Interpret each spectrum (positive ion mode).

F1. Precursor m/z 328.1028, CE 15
strong (>30%): 105.070 [C8H9+] 106.066 [C7H8N+] 107.088 110.060 [C6H8NO+] 118.066 [C8H8N+] 123.080 [C8H11O+] 128.050 [C9H6N+] 133.065 [C9H9O+] 137.021 144.101 [C7H14NO2+] 146.070 147.044 [C9H7O2+] 173.095 [C12H13O+] 174.057 183.043 [C12H7O2+] 190.086 [C11H12NO2+]
medium (5-30%): 131.084 [C10H11+] 137.088 151.073 162.051 171.092 181.064 [C13H9O+] 196.052 232.103 241.047 250.898 275.858 312.119
Annotation: Likely formula C14H17NO8 ([M+H]+, ion C14H18NO8+). A better scan would help confirm this. Retention 2.5 min.
Candidates for C14H17NO8 [M+H]+, with the chance of each: Acetaminophen glucuronide, CC(=O)Nc1ccc(OC2OC(C(=O)O)C(O)C(O)C2O)cc1 (10%); CC(=O)Nc1ccccc1OC1OC(C(=O)O)C(O)C(O)C1O (5%); not listed (85%)

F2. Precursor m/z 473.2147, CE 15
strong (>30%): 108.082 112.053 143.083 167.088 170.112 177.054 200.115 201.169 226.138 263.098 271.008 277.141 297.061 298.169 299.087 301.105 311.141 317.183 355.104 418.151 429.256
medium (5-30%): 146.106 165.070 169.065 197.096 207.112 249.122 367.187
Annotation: Low-mass fragments fit 108.082 C7H10N+. No formula scored well. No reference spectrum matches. Retention 4.1 min.

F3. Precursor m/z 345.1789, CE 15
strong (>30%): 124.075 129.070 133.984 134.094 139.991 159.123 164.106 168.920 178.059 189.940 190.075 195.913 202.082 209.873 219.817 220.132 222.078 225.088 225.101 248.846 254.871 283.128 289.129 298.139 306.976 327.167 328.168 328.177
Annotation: Neutral losses: H2O to 327.167. Low-mass fragments fit 159.123 C6H15N4O+, 129.070 C10H9+. No formula scored well. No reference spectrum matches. Retention 5.2 min.

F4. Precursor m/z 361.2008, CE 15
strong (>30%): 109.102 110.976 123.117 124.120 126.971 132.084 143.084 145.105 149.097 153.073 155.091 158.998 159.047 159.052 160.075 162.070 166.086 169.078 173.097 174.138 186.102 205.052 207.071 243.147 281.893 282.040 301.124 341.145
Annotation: Tentative composition C21H29O5+. A better scan would help confirm this. Much of the strong signal is not assigned to this ion. Retention 6.4 min.

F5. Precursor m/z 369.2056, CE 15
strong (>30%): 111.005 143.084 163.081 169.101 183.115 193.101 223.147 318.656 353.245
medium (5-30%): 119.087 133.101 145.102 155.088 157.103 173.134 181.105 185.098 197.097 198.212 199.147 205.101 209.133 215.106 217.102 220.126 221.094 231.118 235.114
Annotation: Tentative composition C23H29O4+. Much of the strong signal is not assigned to this ion. Retention 6.6 min.

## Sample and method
Instrument: Waters SYNAPT G2-S
